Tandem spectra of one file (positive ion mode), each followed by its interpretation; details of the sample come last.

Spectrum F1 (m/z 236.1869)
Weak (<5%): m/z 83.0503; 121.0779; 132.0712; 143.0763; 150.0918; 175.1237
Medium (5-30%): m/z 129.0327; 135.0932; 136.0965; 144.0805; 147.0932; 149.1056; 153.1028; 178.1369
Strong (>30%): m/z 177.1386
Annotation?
Best ion formula, uncertain: C12H22N5+. The call may need more than this one scan. Estimated probability 0.79. Retention 196 s.
Peaks: 175.1237 C11H15N2+ loss of CH7N3 | 177.1386 C11H17N2+ loss of CH5N3

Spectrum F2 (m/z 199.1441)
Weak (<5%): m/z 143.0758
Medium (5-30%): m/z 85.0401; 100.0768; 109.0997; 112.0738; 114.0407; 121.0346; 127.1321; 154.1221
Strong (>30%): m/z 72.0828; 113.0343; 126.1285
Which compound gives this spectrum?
Best ion formula, uncertain: C10H19N2O2+. The call may need more than this one scan. Estimated probability 0.84. Retention 199 s.
Peaks: 85.0401 C3H5N2O+ loss of C7H14O | 100.0768 C5H10NO+ loss of C5H9NO | 113.0343 C4H5N2O2+ loss of C6H14 | 126.1285 C8H16N+ loss of C2H3NO2 | 154.1221 C9H16NO+ loss of CH3NO
Ranked candidates for C10H18N2O2 [M+H]+: 3,6-Diisopropylpiperazine-2,5-dione, CC(C)C1NC(=O)C(C(C)C)NC1=O (0.13) | not listed (0.87)

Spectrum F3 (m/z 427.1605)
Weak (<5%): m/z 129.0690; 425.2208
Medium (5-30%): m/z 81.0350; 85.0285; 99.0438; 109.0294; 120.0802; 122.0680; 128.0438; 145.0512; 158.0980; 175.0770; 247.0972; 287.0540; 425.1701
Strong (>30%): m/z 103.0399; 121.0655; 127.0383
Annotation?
Ion C20H27O10+, likely [M+H]+ of C20H26O10; structure open. This scan alone may not settle the call. Estimated probability 0.78. Retention 214 s.
Peaks: 85.0285 C4H5O2+ | 99.0438 C5H7O2+ | 103.0399 C4H7O3+ | 109.0294 C6H5O2+ | 121.0655 C8H9O+ | 127.0383 C6H7O3+ | 247.0972 C14H15O4+ loss of C6H12O6
Ranked candidates for C20H26O10 [M+H]+: COc1cc(C=CC(=O)OC2CC(O)(C(=O)OCCCO)CC(O)C2O)ccc1O (in silico) (0.12) | not listed (0.88)

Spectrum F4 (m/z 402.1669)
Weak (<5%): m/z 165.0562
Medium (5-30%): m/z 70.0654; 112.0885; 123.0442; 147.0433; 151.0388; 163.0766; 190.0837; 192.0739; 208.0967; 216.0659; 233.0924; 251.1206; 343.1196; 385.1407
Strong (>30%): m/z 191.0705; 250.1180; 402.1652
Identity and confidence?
Ion C20H24N3O6+, likely [M+H]+ of C20H23N3O6; structure open. Estimated probability 0.78. Retention 214 s.
Peaks: 70.0654 C4H8N+ | 123.0442 C7H7O2+ | 151.0388 C8H7O3+ | 191.0705 C11H11O3+ | 208.0967 C11H14NO3+ loss of C9H10N2O3 | 216.0659 C12H10NO3+ loss of C8H14N2O3 | 233.0924 C12H13N2O3+ loss of C8H11NO3 | 250.1180 C12H16N3O3+ loss of C8H8O3 | 385.1407 C20H21N2O6+ loss of NH3 | 402.1652 C20H24N3O6+ (precursor)

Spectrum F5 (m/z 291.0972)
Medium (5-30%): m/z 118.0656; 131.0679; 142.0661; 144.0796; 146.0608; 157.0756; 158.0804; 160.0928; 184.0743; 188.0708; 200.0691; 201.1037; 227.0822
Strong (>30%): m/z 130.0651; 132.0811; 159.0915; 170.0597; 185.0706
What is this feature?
[M+H]+ of C14H14N2O5; best candidate, uncertain: Malonyltryptophan, O=C(O)CC(=O)NC(Cc1c[nH]c2ccccc12)C(=O)O. Class: Carboxylic acids and derivatives. Estimated probability 0.66. Retention 215 s.
Peaks: 118.0656 C8H8N+ loss of C6H7NO5 | 130.0651 C9H8N+ loss of C5H7NO5 | 132.0811 C9H10N+ loss of C5H5NO5 | 142.0661 C10H8N+ loss of C4H7NO5 | 146.0608 C9H8NO+ loss of C5H7NO4 | 157.0756 C10H9N2+ loss of C4H6O5 | 159.0915 C10H11N2+ loss of C4H4O5 | 170.0597 C11H8NO+ loss of C3H7NO4 | 185.0706 C11H9N2O+ loss of C3H6O4 | 188.0708 C11H10NO2+ loss of C3H5NO3 | 200.0691 C9H12O5+• | 227.0822 C13H11N2O2+ loss of CH2O2 + H2O
Ranked candidates for C14H14N2O5 [M+H]+: Malonyltryptophan, O=C(O)CC(=O)NC(Cc1c[nH]c2ccccc12)C(=O)O (0.66) | not listed (0.34)

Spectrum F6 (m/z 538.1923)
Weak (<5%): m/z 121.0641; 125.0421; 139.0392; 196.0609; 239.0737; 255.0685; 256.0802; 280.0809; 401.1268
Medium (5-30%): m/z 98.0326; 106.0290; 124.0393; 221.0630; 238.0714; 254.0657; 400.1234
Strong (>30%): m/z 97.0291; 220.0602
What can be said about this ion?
[M+H]+ of C25H31NO12; a weak lead is O=C(OCC1(O)COC(OC2C(Oc3ccc(CCO)cc3)OC(CO)C(O)C2O)C1O)c1cccnc1 or something close to it. Class: Organooxygen compounds. Estimated probability 0.56. Retention 218 s.
Peaks: 97.0291 C5H5O2+ | 106.0290 C6H4NO+ | 124.0393 C6H6NO2+ | 220.0602 C11H10NO4+ | 238.0714 C11H12NO5+ | 254.0657 C11H12NO6+ | 400.1234 C17H22NO10+ loss of C8H10O2
Ranked candidates for C25H31NO12 [M+H]+: O=C(OCC1(O)COC(OC2C(Oc3ccc(CCO)cc3)OC(CO)C(O)C2O)C1O)c1cccnc1 (0.56) | O=C(OCC1(O)COC(OC2C(Oc3ccc(CCO)cc3)OC(CO)C(O)C2O)C1O)c1ccccn1 (0.08) | not listed (0.36)

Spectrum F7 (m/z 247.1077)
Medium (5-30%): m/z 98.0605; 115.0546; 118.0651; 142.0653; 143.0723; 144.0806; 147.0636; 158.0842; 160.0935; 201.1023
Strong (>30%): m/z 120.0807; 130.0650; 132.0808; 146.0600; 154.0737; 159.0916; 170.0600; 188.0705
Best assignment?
[M+CH3CN+H]+ of C11H11NO3; best candidate, uncertain: Indolelactic acid, O=C(O)C(O)Cc1c[nH]c2ccccc12. This ion alone may not settle the call. Estimated probability 0.53. Retention 220 s.
Peaks: 98.0605 C5H8NO+ loss of C8H7NO2 | 115.0546 C9H7+ loss of C4H8N2O3 | 118.0651 C8H8N+ loss of C5H7NO3 | 120.0807 C8H10N+ loss of C5H5NO3 | 130.0650 C9H8N+ loss of C4H7NO3 | 132.0808 C9H10N+ loss of C4H5NO3 | 142.0653 C10H8N+ loss of C3H7NO3 | 143.0723 C10H9N+• | 144.0806 C10H10N+ loss of C3H5NO3 | 146.0600 C9H8NO+ loss of C4H7NO2 | 154.0737 C7H10N2O2+• | 159.0916 C10H11N2+ loss of C3H4O3 | 170.0600 C11H8NO+ loss of C2H7NO2 | 188.0705 C11H10NO2+ loss of C2H5NO | 201.1023 C12H13N2O+ loss of CH2O2

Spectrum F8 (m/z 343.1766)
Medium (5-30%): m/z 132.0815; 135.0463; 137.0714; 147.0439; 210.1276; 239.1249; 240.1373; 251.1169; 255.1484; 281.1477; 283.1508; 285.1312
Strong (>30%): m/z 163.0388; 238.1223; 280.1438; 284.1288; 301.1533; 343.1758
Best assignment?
Best ion formula, uncertain: C18H23N4O3+. Estimated probability 0.53. Retention 224 s.
Peaks: 132.0815 C9H10N+ | 137.0714 C7H9N2O+ | 147.0439 C9H7O2+ loss of C9H16N4O | 163.0388 C9H7O3+ loss of C9H16N4 | 210.1276 C15H16N+ loss of C3H7N3O3 | 238.1223 C16H16NO+ loss of C2H7N3O2 | 240.1373 C14H16N4+• | 280.1438 C17H18N3O+ loss of CH5NO2 | 284.1288 C17H18NO3+ loss of CH5N3 | 343.1758 C18H23N4O3+ (precursor)

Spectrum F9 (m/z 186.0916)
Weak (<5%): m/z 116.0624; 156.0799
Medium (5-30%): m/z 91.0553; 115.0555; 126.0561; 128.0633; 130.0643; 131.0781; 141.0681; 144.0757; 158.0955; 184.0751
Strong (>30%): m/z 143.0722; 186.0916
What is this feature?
The ion is C12H12NO+. This scan alone may not settle the call. Retention 226 s.

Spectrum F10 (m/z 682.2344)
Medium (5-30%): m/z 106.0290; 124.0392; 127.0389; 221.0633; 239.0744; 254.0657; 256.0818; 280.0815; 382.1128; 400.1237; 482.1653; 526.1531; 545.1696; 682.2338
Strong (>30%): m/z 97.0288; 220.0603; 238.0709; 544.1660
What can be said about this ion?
Ion C31H40NO16+, likely [M+H]+ of C31H39NO16; structure open. Estimated probability 0.82. Retention 238 s.
Peaks: 97.0288 C5H5O2+ | 106.0290 C6H4NO+ | 124.0392 C6H6NO2+ | 127.0389 C6H7O3+ | 220.0603 C11H10NO4+ | 238.0709 C11H12NO5+ | 254.0657 C11H12NO6+ | 256.0818 C11H14NO6+ | 280.0815 C13H14NO6+ | 382.1128 C17H20NO9+ | 400.1237 C17H22NO10+ | 482.1653 C22H28NO11+ | 526.1531 C20H30O16+• | 544.1660 C23H30NO14+ loss of C8H10O2 | 682.2338 C31H40NO16+ (precursor)

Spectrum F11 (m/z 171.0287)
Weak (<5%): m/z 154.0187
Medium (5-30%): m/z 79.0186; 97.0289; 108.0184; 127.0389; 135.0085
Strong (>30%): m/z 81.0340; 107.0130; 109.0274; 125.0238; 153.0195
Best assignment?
[M+H]+ of C7H6O5; a weak lead is Gallic acid, O=C(O)c1cc(O)c(O)c(O)c1 or something close to it. Class: Benzene and substituted derivatives. Estimated probability 0.64. Retention 240 s.
Peaks: 79.0186 C5H3O+ loss of C2H4O4 | 81.0340 C5H5O+ loss of C2H2O4 | 97.0289 C5H5O2+ loss of C2H2O3 | 125.0238 C6H5O3+ loss of CH2O2 | 127.0389 C6H7O3+ loss of CO2
Ranked candidates for C7H6O5 [M+H]+: Gallic acid, O=C(O)c1cc(O)c(O)c(O)c1 (0.32) | 7-oxabicyclo[4.2.0]octa-1(6),2,4-triene-4,5,8,8-tetrol, Oc1ccc2c(c1O)OC2(O)O (0.06) | not listed (0.62)

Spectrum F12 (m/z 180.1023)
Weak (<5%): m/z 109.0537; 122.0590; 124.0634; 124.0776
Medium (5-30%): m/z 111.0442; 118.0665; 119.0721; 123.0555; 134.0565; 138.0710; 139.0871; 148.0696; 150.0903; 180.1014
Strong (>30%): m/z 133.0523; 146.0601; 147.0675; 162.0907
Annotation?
Best ion formula, uncertain: C10H14NO2+. This ion alone may not settle the call. Estimated probability 0.88. Retention 250 s.
Peaks: 111.0442 C6H7O2+ loss of C4H7N | 133.0523 C8H7NO+• | 146.0601 C9H8NO+ loss of CH6O | 147.0675 C9H9NO+• | 162.0907 C10H12NO+ loss of H2O | 180.1014 C10H14NO2+ (precursor)

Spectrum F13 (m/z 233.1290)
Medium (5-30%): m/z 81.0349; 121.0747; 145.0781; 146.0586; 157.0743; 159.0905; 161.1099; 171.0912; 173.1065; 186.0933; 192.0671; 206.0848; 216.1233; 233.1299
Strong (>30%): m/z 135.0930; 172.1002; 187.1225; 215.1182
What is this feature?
Best ion formula, uncertain: C13H17N2O2+. The call may need more than this one scan. Estimated probability 0.63. Retention 250 s.
Peaks: 171.0912 C11H11N2+ loss of C2H6O2 | 172.1002 C11H12N2+• | 187.1225 C12H15N2+ loss of CH2O2 | 215.1182 C13H15N2O+ loss of H2O | 233.1299 C13H17N2O2+ (precursor)

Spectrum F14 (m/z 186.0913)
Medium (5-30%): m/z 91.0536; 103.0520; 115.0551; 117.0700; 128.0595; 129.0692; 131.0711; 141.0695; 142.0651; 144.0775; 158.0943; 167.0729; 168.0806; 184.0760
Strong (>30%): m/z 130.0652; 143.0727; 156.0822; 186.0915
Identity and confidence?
Ion C12H12NO+, likely [M+H]+ of C12H11NO; structure open. Estimated probability 0.86. Retention 255 s.
Peaks: 91.0536 C7H7+ loss of C5H5NO | 115.0551 C9H7+ loss of C3H5NO | 117.0700 C9H9+ loss of C3H3NO | 129.0692 C10H9+ loss of C2H3NO | 130.0652 C9H8N+ loss of C3H4O | 141.0695 C11H9+ loss of CH3NO | 142.0651 C10H8N+ loss of C2H4O | 143.0727 C10H9N+• | 167.0729 C12H9N+• | 168.0806 C12H10N+ loss of H2O | 186.0915 C12H12NO+ (precursor)

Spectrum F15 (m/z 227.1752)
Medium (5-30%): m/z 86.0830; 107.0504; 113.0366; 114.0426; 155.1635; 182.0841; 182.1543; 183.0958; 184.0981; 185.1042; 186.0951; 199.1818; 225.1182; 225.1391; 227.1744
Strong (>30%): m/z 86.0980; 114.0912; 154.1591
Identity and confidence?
Best ion formula, uncertain: C12H23N2O2+. The call may need more than this one scan. Estimated probability 0.73. Retention 255 s.
Peaks: 114.0912 C6H12NO+ loss of C6H11NO | 154.1591 C10H20N+ loss of C2H3NO2 | 182.1543 C11H20NO+ loss of CH3NO | 227.1744 C12H23N2O2+ (precursor)
Ranked candidates: Cyclo(L-leucyl-leucyl), CC(C)CC1NC(=O)C(CC(C)C)NC1=O as [M+H]+ (0.28) | Cyclo-(Leu-Ile), CCC(C)C1N=C(O)C(CC(C)C)N=C1O as [M+H]+ (0.05) | cyclo(L-isoleucyl-isoleucyl), CCC(C)C1NC(=O)C(C(C)CC)NC1=O as [M+H]+ (0.03) | Leucylleucine, CC(C)CC(N)C(=O)NC(CC(C)C)C(=O)O as [M+H-H2O]+ (0.03) | not listed (0.61)

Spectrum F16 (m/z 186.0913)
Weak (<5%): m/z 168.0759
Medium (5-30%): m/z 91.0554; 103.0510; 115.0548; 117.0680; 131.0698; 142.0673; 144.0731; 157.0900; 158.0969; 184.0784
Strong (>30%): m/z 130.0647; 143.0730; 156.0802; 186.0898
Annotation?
Ion C12H12NO+, likely [M+H]+ of C12H11NO; structure open. Estimated probability 0.86. Retention 256 s.
Peaks: 115.0548 C9H7+ loss of C3H5NO | 130.0647 C9H8N+ loss of C3H4O | 143.0730 C10H9N+• | 156.0802 C11H10N+ loss of CH2O | 158.0969 C11H12N+ loss of CO | 186.0898 C12H12NO+ (precursor)

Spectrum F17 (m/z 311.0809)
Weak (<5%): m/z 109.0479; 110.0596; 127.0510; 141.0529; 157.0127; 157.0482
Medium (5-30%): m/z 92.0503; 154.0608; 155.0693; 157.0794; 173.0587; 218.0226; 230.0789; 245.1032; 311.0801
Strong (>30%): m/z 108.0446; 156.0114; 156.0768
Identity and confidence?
[M+H]+ of C12H14N4O4S, probably Sulfadimethoxine, COc1cc(NS(=O)(=O)c2ccc(N)cc2)nc(OC)n1. Class: Benzene and substituted derivatives. Estimated probability 0.79. Retention 262 s.
Peaks: 92.0503 C6H6N+ | 108.0446 C6H6NO+ | 127.0510 C5H7N2O2+ loss of C7H8N2O2S | 154.0608 C6H8N3O2+ loss of C6H7NO2S | 156.0114 C6H6NO2S+ loss of C6H9N3O2 | 156.0768 C6H10N3O2+ loss of C6H5NO2S | 218.0226 C6H8N3O4S+ loss of C6H7N | 245.1032 C12H13N4O2+ loss of H2O2S | 311.0801 C12H15N4O4S+ (precursor)
Ranked candidates for C12H14N4O4S [M+H]+: Sulfadimethoxine, COc1cc(NS(=O)(=O)c2ccc(N)cc2)nc(OC)n1 (0.79) | sulphamoprine, COc1cc(OC)nc(NS(=O)(=O)c2ccc(N)cc2)n1 (0.09) | Sulfadoxine, COc1ncnc(NS(=O)(=O)c2ccc(N)cc2)c1OC (0.05) | not listed (0.07)

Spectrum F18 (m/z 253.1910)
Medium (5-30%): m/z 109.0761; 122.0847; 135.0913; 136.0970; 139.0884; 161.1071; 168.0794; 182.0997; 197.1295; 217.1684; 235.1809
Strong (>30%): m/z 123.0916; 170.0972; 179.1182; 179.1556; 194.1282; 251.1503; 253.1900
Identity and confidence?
Best ion formula, uncertain: C14H25N2O2+. Estimated probability 0.77. Retention 273 s.
Peaks: 109.0761 C6H9N2+ loss of C8H16O2 | 122.0847 C7H10N2+• | 123.0916 C7H11N2+ loss of C7H14O2 | 135.0913 C8H11N2+ loss of C6H14O2 | 179.1182 C10H15N2O+ loss of C4H10O | 197.1295 C10H17N2O2+ loss of C4H8 | 235.1809 C14H23N2O+ loss of H2O | 253.1900 C14H25N2O2+ (precursor)
Ranked candidates for C14H24N2O2 [M+H]+: 1-butoxy-3-(4,5,6,7-tetrahydrobenzimidazol-1-yl)propan-2-ol, CCCCOCC(O)Cn1cnc2c1CCCC2 (0.17) | 1-butoxy-3-(2-ethyl-4-methanimidoylpyrrol-1-yl)propan-2-ol, CCCCOCC(O)Cn1cc(C=N)cc1CC (0.03) | CCC(O)c1ccc(N(C)CCCCCO)cn1 (0.03) | not listed (0.77)

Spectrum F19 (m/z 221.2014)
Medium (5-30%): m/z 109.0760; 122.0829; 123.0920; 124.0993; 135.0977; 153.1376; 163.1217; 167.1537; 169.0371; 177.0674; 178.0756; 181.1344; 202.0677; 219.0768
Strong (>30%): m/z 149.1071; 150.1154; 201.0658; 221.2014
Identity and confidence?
Best ion formula, uncertain: C14H25N2+. Retention 280 s.

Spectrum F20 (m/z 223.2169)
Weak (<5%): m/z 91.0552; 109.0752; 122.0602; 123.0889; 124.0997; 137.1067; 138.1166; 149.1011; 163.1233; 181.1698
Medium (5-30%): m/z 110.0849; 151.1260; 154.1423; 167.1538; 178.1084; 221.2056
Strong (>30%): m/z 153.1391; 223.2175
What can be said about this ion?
Best ion formula, uncertain: C14H27N2+. The call may need more than this one scan. Estimated probability 0.83. Retention 286 s.
Peaks: 137.1067 C8H13N2+ loss of C6H14 | 153.1391 C9H17N2+ loss of C5H10 | 167.1538 C10H19N2+ loss of C4H8 | 181.1698 C11H21N2+ loss of C3H6 | 223.2175 C14H27N2+ (precursor)

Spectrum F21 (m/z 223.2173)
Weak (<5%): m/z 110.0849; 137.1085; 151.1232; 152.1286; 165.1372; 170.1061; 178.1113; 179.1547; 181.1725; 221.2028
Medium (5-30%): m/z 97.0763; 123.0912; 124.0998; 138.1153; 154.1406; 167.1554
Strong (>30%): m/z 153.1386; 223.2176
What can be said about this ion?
Ion C14H27N2+, likely [M+H]+ of C14H26N2; structure open. Estimated probability 0.87. Retention 287 s.
Peaks: 97.0763 C5H9N2+ loss of C9H18 | 123.0912 C7H11N2+ loss of C7H16 | 137.1085 C8H13N2+ loss of C6H14 | 151.1232 C9H15N2+ loss of C5H12 | 153.1386 C9H17N2+ loss of C5H10 | 167.1554 C10H19N2+ loss of C4H8 | 223.2176 C14H27N2+ (precursor)

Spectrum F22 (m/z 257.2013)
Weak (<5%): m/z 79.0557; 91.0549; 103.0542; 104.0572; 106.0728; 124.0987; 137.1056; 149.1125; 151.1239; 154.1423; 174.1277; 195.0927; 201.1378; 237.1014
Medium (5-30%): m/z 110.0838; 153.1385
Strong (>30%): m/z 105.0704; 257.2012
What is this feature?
The ion is C17H25N2+. This scan alone may not settle the call. Estimated probability 0.97. Retention 288 s.
Peaks: 103.0542 C8H7+ loss of C9H18N2 | 105.0704 C8H9+ loss of C9H16N2 | 153.1385 C9H17N2+ loss of C8H8 | 257.2012 C17H25N2+ (precursor)

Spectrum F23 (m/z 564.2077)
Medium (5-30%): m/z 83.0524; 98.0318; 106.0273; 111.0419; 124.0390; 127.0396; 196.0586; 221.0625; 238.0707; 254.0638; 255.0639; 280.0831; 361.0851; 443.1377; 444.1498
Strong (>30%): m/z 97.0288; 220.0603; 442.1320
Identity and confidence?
Best ion formula, uncertain: C27H34NO12+. Estimated probability 0.62. Retention 289 s.
Peaks: 97.0288 C5H5O2+ | 124.0390 C6H6NO2+ | 127.0396 C6H7O3+ | 220.0603 C11H10NO4+ | 238.0707 C11H12NO5+ | 444.1498 C19H26NO11+ loss of C8H8O

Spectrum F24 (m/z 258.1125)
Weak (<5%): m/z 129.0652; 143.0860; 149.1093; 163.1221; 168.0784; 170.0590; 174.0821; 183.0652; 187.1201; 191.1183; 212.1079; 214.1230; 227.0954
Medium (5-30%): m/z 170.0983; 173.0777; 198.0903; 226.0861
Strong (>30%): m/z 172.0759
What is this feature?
Ion C15H16NO3+, likely [M+H]+ of C15H15NO3; structure open. This scan alone may not settle the call. Estimated probability 0.89. Retention 312 s.
Peaks: 172.0759 C11H10NO+ loss of C4H6O2 | 226.0861 C14H12NO2+ loss of CH4O

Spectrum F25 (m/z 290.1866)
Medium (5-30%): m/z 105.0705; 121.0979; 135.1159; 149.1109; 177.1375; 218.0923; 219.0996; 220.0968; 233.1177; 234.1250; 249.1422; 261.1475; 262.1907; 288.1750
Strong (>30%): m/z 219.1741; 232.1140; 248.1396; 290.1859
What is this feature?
Best ion formula, uncertain: C16H24N3O2+. Estimated probability 0.69. Retention 318 s.
Peaks: 105.0705 C8H9+ loss of C8H15N3O2 | 121.0979 C4H13N2O2+ loss of C12H11N | 218.0923 C11H12N3O2+ loss of C5H12 | 219.0996 C11H13N3O2+• | 219.1741 C15H23O+ loss of CHN3O | 234.1250 C12H16N3O2+ loss of C4H8 | 248.1396 C13H18N3O2+ loss of C3H6 | 261.1475 C14H19N3O2+• | 290.1859 C16H24N3O2+ (precursor)

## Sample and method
Source given for the study: food metagenome
MS platform: maXis
Preparation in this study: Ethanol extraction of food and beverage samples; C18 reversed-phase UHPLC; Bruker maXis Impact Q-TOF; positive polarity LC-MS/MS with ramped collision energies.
Extract: ethanol
Material: food and beverage
Method: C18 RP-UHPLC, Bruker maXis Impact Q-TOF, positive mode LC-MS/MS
Project: Global Foodomics dataset 3500
Keywords: food
Accession: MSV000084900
